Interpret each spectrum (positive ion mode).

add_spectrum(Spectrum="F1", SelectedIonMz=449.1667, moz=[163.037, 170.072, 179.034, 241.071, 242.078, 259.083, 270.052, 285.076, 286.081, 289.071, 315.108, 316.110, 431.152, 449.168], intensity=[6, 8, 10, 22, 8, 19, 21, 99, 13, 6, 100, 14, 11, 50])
Formula candidates: C20H25N4O8+ 0.40. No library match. It comes off at 3.7 min.

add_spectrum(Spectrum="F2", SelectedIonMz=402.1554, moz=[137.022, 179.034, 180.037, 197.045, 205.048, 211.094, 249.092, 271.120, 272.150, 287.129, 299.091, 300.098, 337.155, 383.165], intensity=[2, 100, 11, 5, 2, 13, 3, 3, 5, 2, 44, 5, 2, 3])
Ion formula probably C21H24NO7+. It comes off at 4.1 min.
Peak formulas, by exact mass: 179.034 C9H7O4+; 197.045 C9H9O5+; 299.091 C17H15O5+

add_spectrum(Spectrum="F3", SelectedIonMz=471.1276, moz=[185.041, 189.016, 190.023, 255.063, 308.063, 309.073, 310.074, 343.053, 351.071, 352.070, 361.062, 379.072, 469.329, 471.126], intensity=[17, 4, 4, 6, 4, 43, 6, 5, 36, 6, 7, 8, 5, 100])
Formula candidates: C16H29N2O10P2+ 0.12. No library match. It comes off at 4.2 min.

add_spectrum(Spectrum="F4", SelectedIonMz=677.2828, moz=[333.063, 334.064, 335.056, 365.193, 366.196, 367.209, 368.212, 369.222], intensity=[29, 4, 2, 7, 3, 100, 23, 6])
Likely formula C35H40N4O10 ([M+H]+, ion C35H41N4O10+). A better scan would help confirm this. It comes off at 4.4 min.
Peak formulas, by exact mass: 365.193 C15H29N2O8+; 367.209 C15H31N2O8+

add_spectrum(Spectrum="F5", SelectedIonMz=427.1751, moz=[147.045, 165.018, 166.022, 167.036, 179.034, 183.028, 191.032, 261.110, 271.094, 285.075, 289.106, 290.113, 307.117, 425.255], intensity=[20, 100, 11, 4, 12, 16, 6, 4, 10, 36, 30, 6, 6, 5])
Ion formula probably C24H27O7+. It comes off at 4.6 min.
Peak formulas, by exact mass: 147.045 C9H7O2+; 165.018 C8H5O4+; 179.034 C9H7O4+; 183.028 C8H7O5+; 289.106 C16H17O5+; 307.117 C16H19O6+

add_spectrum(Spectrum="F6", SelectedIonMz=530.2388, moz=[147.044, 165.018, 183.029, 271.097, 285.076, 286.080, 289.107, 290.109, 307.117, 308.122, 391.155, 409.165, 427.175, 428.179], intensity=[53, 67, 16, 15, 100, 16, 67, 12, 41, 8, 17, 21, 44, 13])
Ion formula probably C28H36NO9+. It comes off at 4.7 min.
Peak formulas, by exact mass: 147.044 C9H7O2+; 165.018 C8H5O4+; 183.029 C8H7O5+; 271.097 C16H15O4+; 285.076 C16H13O5+; 289.107 C16H17O5+; 307.117 C16H19O6+; 409.165 C24H25O6+; 427.175 C24H27O7+

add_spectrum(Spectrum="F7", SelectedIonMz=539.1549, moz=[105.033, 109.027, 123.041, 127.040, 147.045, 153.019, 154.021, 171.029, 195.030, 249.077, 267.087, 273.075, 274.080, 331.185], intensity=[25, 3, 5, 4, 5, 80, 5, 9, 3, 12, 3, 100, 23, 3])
Ion formula C28H27O11+; adduct and structure open. It comes off at 5.3 min.

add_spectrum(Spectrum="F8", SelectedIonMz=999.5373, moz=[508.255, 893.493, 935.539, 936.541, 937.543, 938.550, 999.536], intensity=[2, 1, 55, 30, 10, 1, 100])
Likely formula C51H76N8O9S ([M+Na]+, ion C51H76N8NaO9S+). Likely class: Carboxylic acids and derivatives. It comes off at 6.8 min.
Structure candidates for C51H76N8O9S [M+Na]+, most likely first: CCC(C)C1N=C(O)C(Cc2ccccc2)N=C(O)C(CC(C)C)N=C(O)C2CCCN2C(=O)C(Cc2ccccc2)N=C(O)C(C(C)C)N=C(O)C(CC(C)C)N=C(O)C(CC[S+](C)[O-])N=C1O: 0.43; Cyclolinopeptide E, CCC(C)C1NC(=O)C(Cc2ccccc2)NC(=O)C(C(C)CC)NC(=O)C2CCCN2C(=O)C(Cc2ccccc2)NC(=O)C(C(C)C)NC(=O)C(C(C)CC)NC(=O)C(CC[S+](C)[O-])NC1=O: 0.10; something else: 0.47

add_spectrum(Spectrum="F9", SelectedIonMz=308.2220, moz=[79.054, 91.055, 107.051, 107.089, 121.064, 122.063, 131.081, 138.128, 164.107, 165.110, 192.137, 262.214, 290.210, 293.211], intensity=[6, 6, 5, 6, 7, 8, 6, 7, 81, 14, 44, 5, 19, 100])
Ion formula probably C18H30NO3+. The call may need more than this one scan. It comes off at 6.9 min.

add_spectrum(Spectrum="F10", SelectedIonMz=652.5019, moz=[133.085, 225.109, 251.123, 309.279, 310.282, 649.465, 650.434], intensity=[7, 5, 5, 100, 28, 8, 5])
Tentatively CCCCCCCCC=CCCCCCCCC(=O)OCCOCCOCCOCCOCCOCCOCCOCCO or a related isomer (C34H66O10, [M+NH4]+). It comes off at 9.0 min.
Peak formulas, by exact mass: 309.279 C20H37O2+
Structure candidates for C34H66O10 [M+NH4]+, most likely first: CCCCCCCCC=CCCCCCCCC(=O)OCCOCCOCCOCCOCCOCCOCCOCCO: 0.58; something else: 0.42

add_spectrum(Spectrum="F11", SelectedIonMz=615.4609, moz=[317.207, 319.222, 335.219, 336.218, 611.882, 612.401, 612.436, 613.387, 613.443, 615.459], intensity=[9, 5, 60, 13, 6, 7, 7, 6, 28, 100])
Ion formula probably C36H64NaO6+. A better scan would help confirm this. It comes off at 9.4 min.

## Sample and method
Source given for the study: food metagenome
Acquired on: maXis
Setting: solid material, frozen
Method: C18 reverse phase UHPLC, ESI positive, Bruker maXis impact HD
Extract: ethanol-water (19:1)
Food category: food_source_complex
Material: Grain_mixtures_zoo_foods_other_plant
Title: GFOP - Food - Beverage - Data set 1
MassIVE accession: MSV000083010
